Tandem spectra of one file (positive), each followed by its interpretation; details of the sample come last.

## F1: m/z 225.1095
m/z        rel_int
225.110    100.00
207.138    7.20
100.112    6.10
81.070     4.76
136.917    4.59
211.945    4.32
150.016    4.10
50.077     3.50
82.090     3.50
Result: Composition C10H18NaO4+; not identified further. This ion alone may not settle the call. RT 11.8 min.

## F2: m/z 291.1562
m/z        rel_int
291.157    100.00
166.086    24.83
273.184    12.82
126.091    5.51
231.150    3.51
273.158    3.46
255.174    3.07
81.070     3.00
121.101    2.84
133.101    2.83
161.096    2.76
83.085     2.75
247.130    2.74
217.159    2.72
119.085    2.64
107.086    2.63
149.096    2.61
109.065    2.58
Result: Tentative composition C15H24NaO4+. This ion alone may not settle the call. RT 11.9 min.

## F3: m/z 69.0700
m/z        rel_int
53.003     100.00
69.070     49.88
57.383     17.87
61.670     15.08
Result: Tentative composition C5H9+. May be an in-source fragment. RT 11.9 min.

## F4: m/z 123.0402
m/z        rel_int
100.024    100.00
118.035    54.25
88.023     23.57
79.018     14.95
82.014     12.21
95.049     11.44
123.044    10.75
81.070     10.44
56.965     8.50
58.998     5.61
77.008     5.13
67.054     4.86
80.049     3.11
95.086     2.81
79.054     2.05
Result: Reads as magnesium adduct ion (MgC4H7N2O+). Confidence 0.92. RT 11.9 min.

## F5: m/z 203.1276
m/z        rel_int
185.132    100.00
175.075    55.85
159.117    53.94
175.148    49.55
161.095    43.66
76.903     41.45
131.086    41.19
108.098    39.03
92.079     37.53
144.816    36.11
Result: Tentative composition C10H19O4+. This scan alone may not settle the call. RT 11.9 min.

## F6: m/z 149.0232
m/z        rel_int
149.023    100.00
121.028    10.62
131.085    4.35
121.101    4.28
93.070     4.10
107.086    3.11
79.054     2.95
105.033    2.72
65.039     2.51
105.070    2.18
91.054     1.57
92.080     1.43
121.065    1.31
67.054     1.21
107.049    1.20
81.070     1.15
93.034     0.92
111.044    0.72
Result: Composition C8H5O3+; not identified further. RT 11.9 min.

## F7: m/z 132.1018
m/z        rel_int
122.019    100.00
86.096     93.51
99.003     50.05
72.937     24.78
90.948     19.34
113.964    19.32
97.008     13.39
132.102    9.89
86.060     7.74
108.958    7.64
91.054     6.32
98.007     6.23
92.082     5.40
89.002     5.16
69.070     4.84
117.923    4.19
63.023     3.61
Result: Ion C6H14NO2+, likely [M+H]+ of C6H13NO2; structure open. Much of the strong signal is not assigned to this ion. RT 12.0 min.

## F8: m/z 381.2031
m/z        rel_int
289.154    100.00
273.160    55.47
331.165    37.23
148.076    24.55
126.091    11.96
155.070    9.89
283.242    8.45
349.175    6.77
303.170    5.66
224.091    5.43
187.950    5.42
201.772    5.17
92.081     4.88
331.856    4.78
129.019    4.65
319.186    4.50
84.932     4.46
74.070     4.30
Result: Fragments with one fitting formula: 155.070 C8H11O3+, 126.091 C7H12NO+. Formula candidates: C19H29N2O6+ (score 0.12, explains 74%). RT 12.0 min.

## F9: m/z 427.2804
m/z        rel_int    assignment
322.201    100.00     C18H28NO4+
193.122    98.10      C12H17O2+
165.127    34.20      C11H17O+
147.117    28.22      C11H15+
130.086    8.15       C6H12NO2+
304.190    6.25
175.112    5.26       C12H15O+
185.172    4.51
184.073    4.44
109.112    3.37
Result: Ion C22H39N2O6+, likely [M+NH4]+ of C22H35NO6; structure open. Confidence 0.83. RT 12.0 min.

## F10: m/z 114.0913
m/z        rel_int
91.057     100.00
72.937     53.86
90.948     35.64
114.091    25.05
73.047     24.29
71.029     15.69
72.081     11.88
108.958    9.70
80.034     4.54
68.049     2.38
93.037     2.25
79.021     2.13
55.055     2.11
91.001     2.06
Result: Composition C6H12NO+; not identified further. This ion alone may not settle the call. Much of the strong signal is not assigned to this ion. RT 12.0 min.

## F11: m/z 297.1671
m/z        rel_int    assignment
297.166    100.00     C14H26NaO5+ (precursor)
149.060    25.17      C9H9O2+
123.044    14.11      C7H7O2+
279.158    6.15
279.107    5.72
256.264    3.97
126.092    2.77
228.100    2.47
187.076    2.41
168.033    2.36
159.080    2.04       C11H11O+
183.080    1.98
121.101    1.94       C9H13+
Result: Tentative composition C14H26NaO5+. This scan alone may not settle the call. Confidence 0.76. RT 12.0 min.

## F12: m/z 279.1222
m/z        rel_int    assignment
279.122    100.00     C15H19O5+ (precursor)
149.060    81.87      C9H9O2+
261.110    20.44
219.136    15.91
149.023    12.62      C8H5O3+
131.049    12.45      C9H7O+
223.076    10.27
113.060    9.14       C6H9O2+
95.085     7.39       C7H11+
233.116    5.32
165.993    5.24
251.070    4.62
207.035    4.45
105.070    4.37       C8H9+
81.069     3.91       C6H9+
67.055     3.79       C5H7+
85.065     3.63       C5H9O+
109.893    3.50
Result: Ion C15H19O5+, likely [M+H]+ of C15H18O5; structure open. Confidence 0.87. RT 12.0 min.
Possible structures for C15H18O5 [M+H]+ (probability): CC(CC(=O)CC(C)c1ccc(C(=O)O)cc1)C(=O)O (in silico), p=0.15; other, p=0.85

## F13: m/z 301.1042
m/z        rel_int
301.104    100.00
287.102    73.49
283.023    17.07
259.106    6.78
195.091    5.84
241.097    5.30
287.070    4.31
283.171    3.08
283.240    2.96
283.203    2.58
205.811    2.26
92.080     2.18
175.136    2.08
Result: Composition C15H18NaO5+; not identified further. This ion alone may not settle the call. RT 12.0 min.

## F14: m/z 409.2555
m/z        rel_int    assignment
409.257    100.00     C21H38NaO6+ (precursor)
349.235    23.78      C19H34NaO4+
216.123    2.11
92.080     1.74
184.073    1.66
229.806    1.60
246.005    1.50
78.082     1.36
Result: Tentative composition C21H38NaO6+. Confidence 0.71. RT 12.1 min.

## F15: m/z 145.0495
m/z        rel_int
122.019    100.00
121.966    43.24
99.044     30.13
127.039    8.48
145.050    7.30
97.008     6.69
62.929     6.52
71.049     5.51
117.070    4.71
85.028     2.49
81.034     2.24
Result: Composition C6H9O4+; not identified further. Much of the strong signal is not assigned to this ion. RT 12.1 min.

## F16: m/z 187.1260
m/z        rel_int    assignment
88.022     100.00     C3H6NS+
187.126    97.51      C9H19N2S+ (precursor)
145.101    13.12
83.086     12.77      C6H11+
131.085    6.71
129.077    4.52
141.814    4.38
70.024     4.37
116.967    4.32
138.091    4.32
52.952     4.25
Result: Tentatively 3-cyclohexyl-1,1-dimethylthiourea, CN(C)C(=S)NC1CCCCC1 (C9H18N2S, [M+H]+). Confidence 0.54. RT 12.1 min.
Possible structures for C9H18N2S [M+H]+ (probability): 3-cyclohexyl-1,1-dimethylthiourea, CN(C)C(=S)NC1CCCCC1, p=0.54; other, p=0.46

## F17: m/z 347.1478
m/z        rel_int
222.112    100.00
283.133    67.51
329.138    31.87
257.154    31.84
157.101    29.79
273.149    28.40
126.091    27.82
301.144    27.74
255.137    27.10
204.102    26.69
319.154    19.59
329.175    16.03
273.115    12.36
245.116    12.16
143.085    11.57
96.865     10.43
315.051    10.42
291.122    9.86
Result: Mass differences fit H2O to 329.138, CH2O2 + H2O to 283.133, C2H2O3 to 273.149. Fragments with one fitting formula: 157.101 C12H13+, 143.085 C11H11+, 126.091 C7H12NO+. RT 12.1 min.

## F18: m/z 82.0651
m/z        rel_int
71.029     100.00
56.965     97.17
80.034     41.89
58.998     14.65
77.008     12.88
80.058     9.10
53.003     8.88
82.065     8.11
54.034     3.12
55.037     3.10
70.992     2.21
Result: Composition C5H8N+; not identified further. This ion alone may not settle the call. Much of the strong signal is not assigned to this ion. RT 12.1 min.

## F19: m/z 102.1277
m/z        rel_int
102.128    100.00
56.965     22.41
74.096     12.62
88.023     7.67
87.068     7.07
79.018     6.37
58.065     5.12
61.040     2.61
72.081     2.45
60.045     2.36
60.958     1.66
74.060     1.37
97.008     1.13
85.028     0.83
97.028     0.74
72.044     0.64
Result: Tentative composition C6H16N+. RT 12.1 min.

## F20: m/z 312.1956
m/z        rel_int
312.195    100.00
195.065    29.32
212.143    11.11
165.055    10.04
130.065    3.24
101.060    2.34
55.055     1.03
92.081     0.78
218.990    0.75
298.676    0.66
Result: Fragments with one fitting formula: 130.065 C9H8N+, 101.060 C5H9O2+. RT 12.2 min.

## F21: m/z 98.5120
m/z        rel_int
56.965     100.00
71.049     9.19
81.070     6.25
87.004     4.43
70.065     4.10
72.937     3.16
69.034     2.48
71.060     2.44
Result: Unassigned. RT 12.2 min.

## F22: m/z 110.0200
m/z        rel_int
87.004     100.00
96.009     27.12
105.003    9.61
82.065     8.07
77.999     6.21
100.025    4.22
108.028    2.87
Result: Reads as magnesium adduct ion (MgC2H4N3O+). Confidence 0.92. RT 12.2 min.

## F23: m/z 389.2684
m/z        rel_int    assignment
353.247    100.00     C24H33O2+
371.258    65.72      C24H35O3+
325.253    48.41      C23H33O+
389.270    47.12      C24H37O4+ (precursor)
307.241    40.41      C23H31+
335.236    37.16      C24H31O+
341.249    24.80
145.101    23.55      C11H13+
264.083    16.46
343.264    16.11      C23H35O2+
185.132    14.31      C14H17+
317.226    13.44      C24H29+
211.148    11.43      C16H19+
121.102    11.28      C9H13+
197.133    10.89      C15H17+
243.138    10.81      C16H19O2+
119.085    10.64      C9H11+
161.133    10.64      C12H17+
Result: Tentative composition C24H37O4+. This scan alone may not settle the call. Confidence 0.76. RT 12.2 min.

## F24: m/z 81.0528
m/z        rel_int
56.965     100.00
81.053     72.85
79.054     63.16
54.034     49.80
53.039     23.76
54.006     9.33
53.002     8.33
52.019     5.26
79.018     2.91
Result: No confident match or formula. RT 12.2 min.

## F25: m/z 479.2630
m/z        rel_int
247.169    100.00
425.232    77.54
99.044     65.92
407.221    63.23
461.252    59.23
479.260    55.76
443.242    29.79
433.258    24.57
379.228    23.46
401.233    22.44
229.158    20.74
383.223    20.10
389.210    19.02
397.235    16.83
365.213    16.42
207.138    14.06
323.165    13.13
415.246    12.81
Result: Mass differences fit H2O to 461.252, 2 H2O to 443.242, CH2O2 to 433.258, 3 H2O to 425.232. Fragments with one fitting formula: 99.044 C5H7O2+. Formula candidates: C25H36N4NaO4+ (score 0.11, explains 92%). RT 12.2 min.

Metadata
Organism or sample type: Homo sapiens
Material: stool
Method: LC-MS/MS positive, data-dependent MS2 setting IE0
Extract: wet
Treatment: vegan diet
Dataset: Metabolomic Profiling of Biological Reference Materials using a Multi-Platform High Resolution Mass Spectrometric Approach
Tags: Metabolomics, Biofluid
